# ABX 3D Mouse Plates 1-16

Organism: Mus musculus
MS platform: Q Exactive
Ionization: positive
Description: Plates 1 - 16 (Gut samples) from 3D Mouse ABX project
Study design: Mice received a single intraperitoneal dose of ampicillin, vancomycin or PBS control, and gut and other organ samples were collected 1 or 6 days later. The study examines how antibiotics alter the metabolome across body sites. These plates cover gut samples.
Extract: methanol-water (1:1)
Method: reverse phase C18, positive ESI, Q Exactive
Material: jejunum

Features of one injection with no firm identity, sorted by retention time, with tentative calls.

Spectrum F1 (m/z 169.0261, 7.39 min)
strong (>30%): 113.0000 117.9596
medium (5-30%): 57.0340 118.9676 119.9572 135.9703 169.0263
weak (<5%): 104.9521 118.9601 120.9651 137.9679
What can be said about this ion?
C4H10O5P+; most likely C4H9O5P as [M+H]+. No structure assigned. Class: Organic phosphoric acids and derivatives. This scan alone may not settle the call. Confidence 0.84.
Chance of each structure for C4H9O5P [M+H]+: 0.12 methyl oxiran-2-ylmethyl hydrogen phosphate, COP(=O)(O)OCC1CO1; 0.03 COP1(=O)OCC(O)CO1; 0.85 not listed
Assigned peaks: 57.0340: C3H5O+; 113.0000: CH6O4P+ (loss of C3H4O); 169.0263: precursor

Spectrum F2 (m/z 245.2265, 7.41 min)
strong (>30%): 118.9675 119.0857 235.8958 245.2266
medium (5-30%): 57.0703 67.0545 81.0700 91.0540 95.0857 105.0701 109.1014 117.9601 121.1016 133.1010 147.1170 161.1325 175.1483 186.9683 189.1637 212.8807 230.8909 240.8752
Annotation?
The ion is C18H29+. Confidence 0.96.
Chance of each structure for C18H30O [M+H-H2O]+: 0.14 octadeca-7,9,12,15-tetraen-6-ol, CCC=CCC=CCC=CC=CC(O)CCCCC; 0.09 octadeca-4,6,9,12-tetraen-3-ol, CCCCCC=CCC=CCC=CC=CC(O)CC; 0.77 not listed
Assigned peaks: 57.0703: C4H9+; 67.0545: C5H7+; 81.0700: C6H9+; 91.0540: C7H7+; 95.0857: C7H11+; 105.0701: C8H9+; 109.1014: C8H13+; 119.0857: C9H11+; 121.1016: C9H13+; 133.1010: C10H13+; 147.1170: C11H15+ (loss of C7H14); 161.1325: C12H17+ (loss of C6H12); 175.1483: C13H19+ (loss of C5H10); 189.1637: C14H21+ (loss of C4H8); 245.2266: precursor

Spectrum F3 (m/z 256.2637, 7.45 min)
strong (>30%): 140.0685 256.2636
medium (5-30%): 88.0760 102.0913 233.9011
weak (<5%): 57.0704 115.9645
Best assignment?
C16H34NO+; most likely C16H33NO as [M+H]+. No structure assigned.

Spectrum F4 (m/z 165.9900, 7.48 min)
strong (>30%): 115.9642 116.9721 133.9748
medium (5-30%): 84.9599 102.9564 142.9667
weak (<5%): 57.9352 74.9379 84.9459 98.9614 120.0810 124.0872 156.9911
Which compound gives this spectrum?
Reads as inorganic or metal-containing ion. Confidence 0.80.

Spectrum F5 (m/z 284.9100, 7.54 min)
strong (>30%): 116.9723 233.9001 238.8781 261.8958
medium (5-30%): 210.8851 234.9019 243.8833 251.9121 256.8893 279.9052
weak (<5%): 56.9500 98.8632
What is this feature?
Reads as inorganic or metal-containing ion. Confidence 0.80.

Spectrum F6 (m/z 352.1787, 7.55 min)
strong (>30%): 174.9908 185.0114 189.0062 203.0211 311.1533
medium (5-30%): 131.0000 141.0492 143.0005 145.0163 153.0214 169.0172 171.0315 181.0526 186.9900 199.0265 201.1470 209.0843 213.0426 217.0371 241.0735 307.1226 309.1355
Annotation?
Reads as metal adduct ion. Confidence 0.76.

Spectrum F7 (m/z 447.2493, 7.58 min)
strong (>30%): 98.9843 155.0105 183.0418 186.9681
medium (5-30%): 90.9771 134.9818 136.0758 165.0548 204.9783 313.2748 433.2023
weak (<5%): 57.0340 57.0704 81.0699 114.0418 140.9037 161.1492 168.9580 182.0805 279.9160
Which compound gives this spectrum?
Tentative composition C20H41NaO7P+. This scan alone may not settle the call. Confidence 0.72.
Chance of each structure for C20H41O7P [M+Na]+: 0.38 CCCCCCCCCCCCCCCC(=O)OCC(O)COP(=O)(O)OC; 0.62 not listed
Assigned peaks: 134.9818: CH5NaO4P+; 165.0548: C9H9O3+; 313.2748: C19H37O3+

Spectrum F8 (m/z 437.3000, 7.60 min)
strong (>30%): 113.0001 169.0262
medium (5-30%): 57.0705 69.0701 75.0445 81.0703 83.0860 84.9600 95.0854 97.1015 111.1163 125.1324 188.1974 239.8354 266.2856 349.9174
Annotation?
By mass alone: 125.1324 C9H17+, 97.1015 C7H13+, 95.0854 C7H11+, 83.0860 C6H11+, 81.0703 C6H9+, 75.0445 C3H7O2+, 69.0701 C5H9+, 57.0705 C4H9+. No confident formula. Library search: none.

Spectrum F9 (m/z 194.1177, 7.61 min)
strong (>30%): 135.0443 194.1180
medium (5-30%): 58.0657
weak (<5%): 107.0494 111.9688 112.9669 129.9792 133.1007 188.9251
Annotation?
[M]+ of C11H16NO2; best candidate, uncertain: (4-carboxyphenyl)methyl-trimethylazanium, C[N+](C)(C)Cc1ccc(C(=O)O)cc1. Confidence 0.58.
Chance of each structure for C11H16NO2 [M]+: 0.58 (4-carboxyphenyl)methyl-trimethylazanium, C[N+](C)(C)Cc1ccc(C(=O)O)cc1; 0.06 (3-carboxyphenyl)methyl-trimethylazanium, C[N+](C)(C)Cc1cccc(C(=O)O)c1; 0.36 not listed
Assigned peaks: 58.0657: C3H8N+; 107.0494: C7H7O+ (loss of C4H9NO); 135.0443: C8H7O2+ (loss of C3H9N); 194.1180: precursor

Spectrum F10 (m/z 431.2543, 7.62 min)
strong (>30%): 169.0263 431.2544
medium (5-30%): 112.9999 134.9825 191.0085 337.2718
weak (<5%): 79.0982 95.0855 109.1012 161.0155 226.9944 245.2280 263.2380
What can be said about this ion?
Tentative composition C20H41NaO6P+. Confidence 0.54.
Chance of each structure for C20H41O6P [M+Na]+: 0.13 CCCCCCCCCCCCCCCC1OCC(COP(=O)(O)OC)O1 (in silico); 0.87 not listed
Assigned peaks: 95.0855: C7H11+; 109.1012: C8H13+; 134.9825: CH5NaO4P+; 191.0085: C4H9NaO5P+; 337.2718: C19H38NaO3+ (loss of CH3O3P); 431.2544: precursor

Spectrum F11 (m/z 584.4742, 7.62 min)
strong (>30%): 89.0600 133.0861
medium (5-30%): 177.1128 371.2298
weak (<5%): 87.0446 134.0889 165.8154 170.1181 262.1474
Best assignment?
[M+NH4]+ of C30H62O9; a weak lead is CCCCCCCCCCCCCCOCCOCCOCCOCCOCCOCCOCCOCCO or something close to it. Class: Organooxygen compounds. Confidence 0.60.
Chance of each structure for C30H62O9 [M+NH4]+: 0.60 CCCCCCCCCCCCCCOCCOCCOCCOCCOCCOCCOCCOCCO; 0.40 not listed
Assigned peaks: 89.0600: C4H9O2+; 133.0861: C6H13O3+; 177.1128: C8H17O4+

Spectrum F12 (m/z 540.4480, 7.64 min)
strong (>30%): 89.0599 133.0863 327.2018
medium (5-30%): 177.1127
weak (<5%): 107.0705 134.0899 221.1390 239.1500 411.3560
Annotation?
[M+NH4]+ of C28H58O8; a weak lead is CCCCCCCCCCCCCCOCCOCCOCCOCCOCCOCCOCCO or something close to it. Class: Organooxygen compounds. Confidence 0.61.
Chance of each structure for C28H58O8 [M+NH4]+: 0.61 CCCCCCCCCCCCCCOCCOCCOCCOCCOCCOCCOCCO; 0.39 not listed
Assigned peaks: 327.2018: C14H31O8+

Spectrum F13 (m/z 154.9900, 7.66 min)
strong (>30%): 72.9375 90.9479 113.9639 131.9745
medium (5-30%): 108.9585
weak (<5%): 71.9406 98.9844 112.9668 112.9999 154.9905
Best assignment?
Reads as inorganic or metal-containing ion. Confidence 0.80.

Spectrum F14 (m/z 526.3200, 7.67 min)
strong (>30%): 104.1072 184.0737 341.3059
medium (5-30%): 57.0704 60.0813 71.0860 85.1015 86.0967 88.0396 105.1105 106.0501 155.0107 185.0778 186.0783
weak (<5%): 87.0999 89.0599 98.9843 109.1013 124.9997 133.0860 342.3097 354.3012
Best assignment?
By mass alone: 106.0501 C3H8NO3+, 104.1072 C5H14NO+, 88.0396 C3H6NO2+, 86.0967 C5H12N+, 85.1015 C6H13+, 71.0860 C5H11+, 60.0813 C3H10N+, 57.0704 C4H9+. Possible markers: 104.1072 (choline). No confident formula. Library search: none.

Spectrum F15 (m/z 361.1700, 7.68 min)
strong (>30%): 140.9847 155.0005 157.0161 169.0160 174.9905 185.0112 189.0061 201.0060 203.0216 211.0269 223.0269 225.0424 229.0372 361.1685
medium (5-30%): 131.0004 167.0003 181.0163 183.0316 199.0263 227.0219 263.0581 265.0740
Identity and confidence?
Likely nickel adduct ion: NiC17H35O2S+. Confidence 0.69.

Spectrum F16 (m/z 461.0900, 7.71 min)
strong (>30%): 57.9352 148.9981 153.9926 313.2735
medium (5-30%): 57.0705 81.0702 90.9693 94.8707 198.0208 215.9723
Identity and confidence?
By mass alone: 81.0702 C6H9+, 57.0705 C4H9+. No confident formula. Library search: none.

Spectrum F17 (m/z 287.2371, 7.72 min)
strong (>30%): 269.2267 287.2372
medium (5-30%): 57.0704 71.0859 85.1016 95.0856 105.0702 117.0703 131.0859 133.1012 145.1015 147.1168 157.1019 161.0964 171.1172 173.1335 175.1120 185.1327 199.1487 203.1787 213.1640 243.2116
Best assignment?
C20H31O+; most likely C20H32O2 as [M+H-H2O]+. No structure assigned. Confidence 0.86.
Assigned peaks: 57.0704: C4H9+; 71.0859: C5H11+; 85.1016: C6H13+; 95.0856: C7H11+; 105.0702: C8H9+; 117.0703: C9H9+; 131.0859: C10H11+; 133.1012: C10H13+; 145.1015: C11H13+; 147.1168: C11H15+; 157.1019: C12H13+; 161.0964: C11H13O+; 171.1172: C13H15+; 173.1335: C13H17+; 175.1120: C12H15O+; 185.1327: C14H17+; 199.1487: C15H19+ (loss of C5H12O); 213.1640: C16H21+ (loss of C4H10O); 243.2116: C18H27+ (loss of C2H4O); 269.2267: C20H29+ (loss of H2O); 287.2372: precursor

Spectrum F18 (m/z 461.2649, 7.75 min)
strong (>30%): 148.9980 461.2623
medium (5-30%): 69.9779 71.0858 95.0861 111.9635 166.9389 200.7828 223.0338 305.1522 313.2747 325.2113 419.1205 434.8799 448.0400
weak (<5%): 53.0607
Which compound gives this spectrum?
C21H43NaO7P+; most likely C21H43O7P as [M+Na]+. No structure assigned. Class: Glycerophospholipids. This scan alone may not settle the call. Confidence 0.73.
Chance of each structure for C21H43O7P [M+Na]+: 0.17 CCCCCCCCCCCCCCCC(=O)OCC(O)COP(=O)(OC)OC; 0.16 CCCCCCCCCCCCCCCC(=O)OCC(O)COP(=O)(O)OCC; 0.67 not listed
Assigned peaks: 71.0858: C5H11+; 95.0861: C7H11+; 148.9980: C2H7NaO4P+; 223.0338: C5H13NaO6P+; 305.1522: C14H26O5P+; 313.2747: C19H37O3+; 461.2623: precursor

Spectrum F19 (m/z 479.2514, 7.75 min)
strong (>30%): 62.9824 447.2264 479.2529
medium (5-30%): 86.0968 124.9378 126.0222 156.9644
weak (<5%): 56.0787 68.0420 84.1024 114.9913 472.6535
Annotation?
Mass differences fit CH4O to 447.2264. By mass alone: 86.0968 C5H12N+. Possible markers: 86.0968 (leucine or isoleucine immonium). No confident formula. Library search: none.

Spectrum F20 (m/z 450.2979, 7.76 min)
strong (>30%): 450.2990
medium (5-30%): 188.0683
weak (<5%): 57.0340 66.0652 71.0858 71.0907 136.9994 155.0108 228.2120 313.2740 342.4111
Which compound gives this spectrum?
Probably FA 18:2 amide of phenylalanine, C27H41NO3, as [M+Na]+. This ion alone may not settle the call. Confidence 0.88.
Assigned peaks: 57.0340: C3H5O+; 71.0858: C5H11+; 188.0683: C9H11NNaO2+; 313.2740: C19H37O3+; 450.2990: precursor

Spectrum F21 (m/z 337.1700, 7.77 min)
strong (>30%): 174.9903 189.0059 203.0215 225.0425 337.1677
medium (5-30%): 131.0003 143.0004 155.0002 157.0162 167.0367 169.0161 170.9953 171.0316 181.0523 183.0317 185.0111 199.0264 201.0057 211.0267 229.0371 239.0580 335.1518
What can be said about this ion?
Likely nickel adduct ion: NiC15H35O2S+. Confidence 0.66.

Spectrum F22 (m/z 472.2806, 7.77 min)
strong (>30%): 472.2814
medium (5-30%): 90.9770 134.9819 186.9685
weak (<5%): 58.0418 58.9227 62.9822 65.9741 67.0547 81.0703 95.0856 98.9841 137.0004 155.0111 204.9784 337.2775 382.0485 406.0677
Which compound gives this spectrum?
Tentative composition C22H44NNaO6P+. This ion alone may not settle the call.
